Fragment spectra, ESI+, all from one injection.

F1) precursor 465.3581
55.0551 137 C4H7+
57.0708 261 C4H9+
67.0551 169 C5H7+
69.0707 229 C5H9+
71.0863 265 C5H11+
79.0548 98 C6H7+
81.0704 146 C6H9+
83.0497 79 C5H7O+
83.0863 149 C6H11+
85.1019 137 C6H13+
95.0860 169 C7H11+
97.1017 122 C7H13+
107.0860 74 C8H11+
109.1017 131 C8H13+
111.0445 124 C6H7O2+
125.0234 83 C6H5O3+
125.0599 152 C7H9O2+
127.0389 87 C6H7O3+
153.0547 825 C8H9O3+
167.0705 81 C9H11O3+
181.0501 68 C9H9O4+
181.0861 77 C10H13O3+
199.0602 999 C9H11O5+
255.1226 72 C13H19O5+
311.1850 79 C17H27O5+ loss of C11H22
325.2003 70
353.2317 69
465.3576 672 C28H49O5+ (precursor)
Call: Ion formula probably C28H49O5+. (p = 0.74). CE 27.5.

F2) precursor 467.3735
55.0552 156 C4H7+
57.0708 380 C4H9+
59.0499 47 C3H7O+
65.0392 29
67.0551 999 C5H7+
69.0707 110 C5H9+
71.0500 32
71.0863 240 C5H11+
79.0549 29
81.0706 279 C6H9+
83.0862 171 C6H11+
85.0654 31
85.1019 117 C6H13+
91.0549 70 C7H7+
93.0705 53 C7H9+
95.0862 313 C7H11+
97.1016 76 C7H13+
107.0861 38
109.1016 748 C8H13+
111.0808 41 C7H11O+
119.0858 46 C9H11+
123.1169 54 C9H15+
137.0963 42 C9H13O+
137.1328 25
155.1070 40 C9H15O2+
173.1177 256 C9H17O3+
239.2374 70 C16H31O+
467.3731 753 C28H51O5+ (precursor)
Call: Ion formula probably C28H51O5+. (p = 0.81). CE 27.5.

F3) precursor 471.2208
67.0551 8 C5H7+
69.0342 8 C4H5O+
69.0706 7 C5H9+
79.0549 7 C6H7+
81.0341 8 C5H5O+
81.0708 16 C6H9+
85.0291 13 C4H5O2+
91.0549 9 C7H7+
93.0708 9 C7H9+
95.0862 12 C7H11+
97.0654 7 C6H9O+
105.0340 10 C7H5O+
105.0703 13 C8H9+
107.0860 10 C8H11+
109.0286 7 C6H5O2+
109.1016 12 C8H13+
119.0858 7 C9H11+
121.1015 10 C9H13+
127.0391 10 C6H7O3+
133.1015 8 C10H13+
137.0961 8 C9H13O+
145.0495 7 C6H9O4+
165.0913 10 C10H13O2+
203.0523 10 C6H12NaO6+
309.1674 13 C15H26NaO5+ loss of C6H10O5
333.0792 59 C11H18NaO10+ loss of C10H18
335.0952 31 C11H20NaO10+ loss of C10H16
471.2205 999 C21H36NaO10+ (precursor)
Call: Ion formula probably C21H36NaO10+. (p = 0.64). CE 27.5.

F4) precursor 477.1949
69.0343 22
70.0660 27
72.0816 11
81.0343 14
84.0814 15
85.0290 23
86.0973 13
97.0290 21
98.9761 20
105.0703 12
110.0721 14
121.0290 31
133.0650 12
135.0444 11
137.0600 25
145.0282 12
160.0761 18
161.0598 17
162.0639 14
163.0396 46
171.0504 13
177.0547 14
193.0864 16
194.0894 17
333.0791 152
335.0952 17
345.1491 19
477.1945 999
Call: Small ions: 137.0600 C8H9O2+, 105.0703 C8H9+, 97.0290 C5H5O2+, 85.0290 C4H5O2+, 84.0814 C5H10N+. CE 27.5.

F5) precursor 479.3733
57.0708 824 C4H9+
69.0707 83 C5H9+
71.0500 165 C4H7O+
71.0863 672 C5H11+
79.0550 80 C6H7+
81.0705 91 C6H9+
83.0862 97 C6H11+
85.1018 618 C6H13+
89.0604 444
93.0704 83 C7H9+
95.0862 83 C7H11+
105.0706 85 C8H9+
121.1015 91 C9H13+
125.0600 641 C7H9O2+
151.0756 375 C9H11O2+
153.0548 999 C8H9O3+
163.0758 133 C10H11O2+
165.0912 349 C10H13O2+
177.0911 219 C11H13O2+
179.1060 156
191.1074 90 C12H15O2+
205.1223 76 C13H17O2+
251.1644 131 C15H23O3+
265.1814 140
279.1947 89
293.2097 84
307.2276 73 C19H31O3+ loss of C10H20O2
419.3521 556 C27H47O3+ loss of C2H4O2
Call: Likely formula C29H50O5 ([M+H]+, ion C29H51O5+). (p = 0.70). CE 27.5.

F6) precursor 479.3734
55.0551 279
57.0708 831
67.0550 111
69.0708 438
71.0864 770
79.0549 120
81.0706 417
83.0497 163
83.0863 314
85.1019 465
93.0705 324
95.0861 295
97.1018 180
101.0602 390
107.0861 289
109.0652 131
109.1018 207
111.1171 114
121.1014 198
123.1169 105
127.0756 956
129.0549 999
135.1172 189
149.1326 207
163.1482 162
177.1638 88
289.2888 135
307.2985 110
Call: Small ions: 163.1482 C12H19+, 149.1326 C11H17+, 135.1172 C10H15+, 129.0549 C6H9O3+, 127.0756 C7H11O2+, 123.1169 C9H15+, 121.1014 C9H13+, 111.1171 C8H15+, 109.1018 C8H13+, 109.0652 C7H9O+, 107.0861 C8H11+, 101.0602 C5H9O2+, 97.1018 C7H13+, 95.0861 C7H11+, 93.0705 C7H9+, 83.0497 C5H7O+. CE 27.5.

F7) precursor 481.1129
65.0395 63 C5H5+
67.0551 33 C5H7+
79.0549 31 C6H7+
81.0341 28 C5H5O+
81.0706 53 C6H9+
91.0547 40 C7H7+
93.0342 31 C6H5O+
93.0706 28 C7H9+
95.0496 26 C6H7O+
95.0861 33 C7H11+
105.0703 38 C8H9+
111.0444 33 C6H7O2+
139.0392 51 C7H7O3+
153.0185 133 C7H5O4+
213.0549 29 C13H9O3+
216.0429 26 C12H8O4+•
241.0501 37 C14H9O4+
257.0447 57 C14H9O5+
270.0536 26 C15H10O5+•
286.0838 27 C16H14O5+•
287.0547 50 C15H11O6+ loss of C10H10O4
313.0715 35 C17H13O6+ loss of C8H8O4
314.0786 163 C17H14O6+•
315.0502 92 C16H11O7+ loss of C9H10O3
315.0868 173 C17H15O6+ loss of C8H6O4
392.0514 33
435.0714 161 C23H15O9+ loss of C2H6O
481.1132 999 C25H21O10+ (precursor)
Call: Likely formula C25H20O10 ([M+H]+, ion C25H21O10+). (p = 0.84). CE 27.5.

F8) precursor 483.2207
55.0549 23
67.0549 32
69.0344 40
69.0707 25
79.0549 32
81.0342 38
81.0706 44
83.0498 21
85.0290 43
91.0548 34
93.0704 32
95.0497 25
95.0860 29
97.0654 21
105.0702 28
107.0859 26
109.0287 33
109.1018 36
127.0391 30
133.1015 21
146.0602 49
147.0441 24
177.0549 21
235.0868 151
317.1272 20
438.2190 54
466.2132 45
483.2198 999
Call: Small ions: 133.1015 C10H13+, 127.0391 C6H7O3+, 109.1018 C8H13+, 109.0287 C6H5O2+, 107.0859 C8H11+, 105.0702 C8H9+, 97.0654 C6H9O+, 95.0860 C7H11+, 95.0497 C6H7O+, 93.0704 C7H9+, 91.0548 C7H7+, 85.0290 C4H5O2+. Often a marker: 91.0548 (benzyl or tropylium); isomers are possible. CE 27.5.

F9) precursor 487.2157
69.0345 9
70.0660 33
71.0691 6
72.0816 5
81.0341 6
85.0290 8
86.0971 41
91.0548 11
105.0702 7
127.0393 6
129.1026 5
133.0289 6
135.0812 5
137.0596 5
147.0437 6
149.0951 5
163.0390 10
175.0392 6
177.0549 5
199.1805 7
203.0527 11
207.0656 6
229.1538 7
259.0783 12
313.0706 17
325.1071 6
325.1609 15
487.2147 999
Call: Small ions: 135.0812 C9H11O+, 129.1026 C6H13N2O+, 127.0393 C6H7O3+, 105.0702 C8H9+, 91.0548 C7H7+, 85.0290 C4H5O2+, 81.0341 C5H5O+. Often a marker: 91.0548 (benzyl or tropylium); isomers are possible. CE 27.5.

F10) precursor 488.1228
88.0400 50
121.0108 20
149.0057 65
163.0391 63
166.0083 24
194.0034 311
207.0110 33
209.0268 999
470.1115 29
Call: Candidate ion formulas, none certain: C20H26NO11S+ (89% of fragment height). Top candidate: [M+H]+ of C20H25NO11S. Under C20H26NO11S+: peaks explained: 209.0268 C10H9O3S+, 163.0391 C9H7O3+, 149.0057 C8H5OS+, 88.0400 C3H6NO2+. CE 27.5.

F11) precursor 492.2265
69.0343 403 C4H5O+
76.0223 41 C2H6NS+
81.0706 47 C6H9+
83.0498 34
85.0290 92 C4H5O2+
93.0705 37
95.0861 63 C7H11+
105.0702 37
107.0859 116 C8H11+
109.0652 43 C7H9O+
119.0861 41 C9H11+
121.1015 130 C9H13+
122.0274 223 C3H8NO2S+
123.1171 64 C9H15+
125.0964 166 C8H13O+
131.0858 62 C10H11+
133.1015 43 C10H13+
135.0806 138 C9H11O+
135.1168 51 C10H15+
149.0962 79 C10H13O+
153.0909 81 C9H13O2+
163.1485 43 C12H19+
173.1327 189 C13H17+
191.1431 757 C13H19O+
209.1537 999 C13H21O2+
223.1157 36
241.1258 63 C13H21O2S+
330.1733 82 C16H28NO4S+ loss of C6H10O5
Call: Likely formula C22H37NO9S ([M+H]+, ion C22H38NO9S+). (p = 0.76). CE 27.5.

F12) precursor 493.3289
55.0550 5 C4H7+
67.0551 9 C5H7+
81.0706 13 C6H9+
93.0706 7 C7H9+
95.0860 7 C7H11+
107.0859 6 C8H11+
109.1019 8 C8H13+
119.0862 5 C9H11+
347.2348 8 C23H32NaO+ loss of C7H14O3
362.2601 6
449.3402 24 C29H46NaO2+ loss of CO2
463.2827 16 C28H40NaO4+ loss of C2H6
493.3287 999 C30H46NaO4+ (precursor)
Call: Ion formula probably C30H46NaO4+. (p = 0.87). CE 27.5.
Chance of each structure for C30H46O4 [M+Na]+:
Sculponeatic acid, CC1(C)C=C(CO)C2(C)C1CCC1(C)C2CC=C2C3C(O)C(C)(C)CCC3(C(=O)O)CCC21C, p=11%
Hyptadienic acid, CC1CCC2(C(=O)O)CCC3(C)C(=CCC4C5(C)C(CO)=CC(C)(C)C5CCC43C)C2C1(C)O, p=6%
not listed, p=83%

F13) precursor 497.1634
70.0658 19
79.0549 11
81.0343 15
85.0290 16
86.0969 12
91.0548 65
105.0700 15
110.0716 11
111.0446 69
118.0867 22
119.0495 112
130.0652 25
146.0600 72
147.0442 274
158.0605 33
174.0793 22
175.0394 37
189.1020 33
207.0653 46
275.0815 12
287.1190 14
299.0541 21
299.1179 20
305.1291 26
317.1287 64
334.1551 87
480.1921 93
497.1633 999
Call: Small ions: 146.0600 C9H8NO+, 130.0652 C9H8N+, 118.0867 C5H12NO2+, 111.0446 C6H7O2+, 105.0700 C8H9+, 91.0548 C7H7+, 85.0290 C4H5O2+. Often a marker: 91.0548 (benzyl or tropylium); isomers are possible. CE 27.5.

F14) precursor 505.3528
55.0551 398 C4H7+
57.0708 204 C4H9+
67.0551 462 C5H7+
69.0707 247 C5H9+
71.0864 182 C5H11+
79.0550 307 C6H7+
81.0342 416 C5H5O+
81.0706 382 C6H9+
83.0862 368 C6H11+
91.0548 216 C7H7+
93.0705 312 C7H9+
95.0497 133 C6H7O+
95.0861 331 C7H11+
97.1017 346 C7H13+
105.0703 145 C8H9+
107.0859 215 C8H11+
109.1016 183 C8H13+
119.0859 156 C9H11+
121.1014 148 C9H13+
125.0963 230 C8H13O+
131.0857 98 C10H11+
189.1122 212 C9H17O4+
193.1225 251 C12H17O2+
195.0032 999
227.1278 191 C12H19O4+
261.2217 120 C18H29O+
311.2580 164 C19H35O3+ loss of C11H14O3
505.3572 198 C30H49O6+ (precursor)
Call: Ion formula C30H49O6+; adduct and structure open. (p = 0.99). CE 27.5.

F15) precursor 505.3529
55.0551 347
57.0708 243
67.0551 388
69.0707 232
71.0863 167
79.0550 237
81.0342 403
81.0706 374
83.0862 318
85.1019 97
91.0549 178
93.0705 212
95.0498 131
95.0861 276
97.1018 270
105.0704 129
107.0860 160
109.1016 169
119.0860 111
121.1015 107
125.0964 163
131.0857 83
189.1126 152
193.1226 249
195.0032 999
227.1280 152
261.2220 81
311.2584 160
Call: Small ions: 131.0857 C10H11+, 125.0964 C8H13O+, 121.1015 C9H13+, 119.0860 C9H11+, 109.1016 C8H13+, 107.0860 C8H11+, 105.0704 C8H9+, 97.1018 C7H13+, 95.0861 C7H11+, 95.0498 C6H7O+, 93.0705 C7H9+, 91.0549 C7H7+. Often a marker: 91.0549 (benzyl or tropylium); isomers are possible. CE 27.5.

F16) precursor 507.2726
55.0551 115 C4H7+
57.0344 83 C3H5O+
67.0551 415 C5H7+
69.0708 95 C5H9+
79.0550 188 C6H7+
81.0706 392 C6H9+
91.0549 118 C7H7+
93.0705 267 C7H9+
95.0862 302 C7H11+
98.9848 535 H4O4P+
105.0704 107 C8H9+
107.0861 130 C8H11+
109.1015 150 C8H13+
119.0860 88 C9H11+
121.1016 114 C9H13+
123.1170 46 C9H15+
131.0857 52 C10H11+
133.1016 90 C10H13+
135.1173 86 C10H15+
145.1012 47 C11H13+
147.1170 42 C11H15+
149.1325 45 C11H17+
155.0108 38
159.1170 40 C12H15+
173.0218 94 C3H10O6P+
261.2224 73 C18H29O+
317.2478 48 C21H33O2+ loss of C3H11O7P
335.2584 999 C21H35O3+ loss of C3H9O6P
Call: Probably LPG 18:3, C24H43O9P, as [M+H]+. (p = 0.90). CE 27.5.

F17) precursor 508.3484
56.0504 66 C3H6N+
57.0344 23
58.0660 22
67.0551 47 C5H7+
69.0343 65 C4H5O+
70.0659 47 C4H8N+
74.0608 999 C3H8NO+
79.0549 26
81.0342 24
81.0706 40 C6H9+
85.0291 130 C4H5O2+
88.0763 38
91.0548 20
93.0707 25
95.0861 38
97.0288 35
109.1018 22
292.2632 31
310.2738 74 C19H36NO2+ loss of C6H14O7
328.2847 135 C19H38NO3+ loss of C6H12O6
346.2953 490 C19H40NO4+ loss of C6H10O5
490.3371 48 C25H48NO8+ loss of H2O
508.3485 872 C25H50NO9+ (precursor)
Call: Ion formula probably C25H50NO9+. (p = 0.60). CE 27.5.
Chance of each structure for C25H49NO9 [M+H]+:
CCCCCCCCCCCCCCCC(O)C(COC1OC(CO)C(O)C(O)C1O)NC(=O)O, p=6%
not listed, p=94%

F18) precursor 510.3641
55.0552 21
56.0504 66 C3H6N+
57.0344 22
58.0659 26
67.0551 28
69.0344 80 C4H5O+
69.0708 28
70.0660 64 C4H8N+
74.0609 999 C3H8NO+
81.0706 27
85.0291 141 C4H5O2+
88.0764 40 C4H10NO+
95.0861 33
97.0290 41 C5H5O2+
109.0290 22
127.0396 36
294.2794 58
312.2895 66 C19H38NO2+ loss of C6H14O7
330.3002 153 C19H40NO3+ loss of C6H12O6
348.3111 480 C19H42NO4+ loss of C6H10O5
492.3551 50 C25H50NO8+ loss of H2O
510.3643 912 C25H52NO9+ (precursor)
Call: Ion formula probably C25H52NO9+. (p = 0.63). CE 27.5.

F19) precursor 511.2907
55.0550 128 C4H7+
57.0344 137 C3H5O+
61.0294 207 C2H5O2+
67.0551 222 C5H7+
69.0342 121 C4H5O+
69.0705 105 C5H9+
79.0550 247 C6H7+
81.0341 133 C5H5O+
81.0706 265 C6H9+
85.0292 190 C4H5O2+
91.0550 266 C7H7+
93.0707 265 C7H9+
95.0860 186 C7H11+
97.0290 106 C5H5O2+
105.0706 281 C8H9+
107.0860 172 C8H11+
117.0700 108 C9H9+
119.0859 238 C9H11+
121.1015 108 C9H13+
131.0859 164 C10H11+
133.1011 149 C10H13+
135.1171 89 C10H15+
145.1014 131 C11H13+
147.1169 89 C11H15+
219.1746 999 C15H23O+
275.2015 214 C18H27O2+
349.2366 160
511.2888 186 C27H43O9+ (precursor)
Call: Ion formula probably C27H43O9+. (p = 0.78). CE 27.5.

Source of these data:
Species named by the depositors: Phyllostachys edulis
Acquired on: Q Exactive
Title: Reference metabolome of Phyllostachys edulis, several tissues, redundant spectra removed
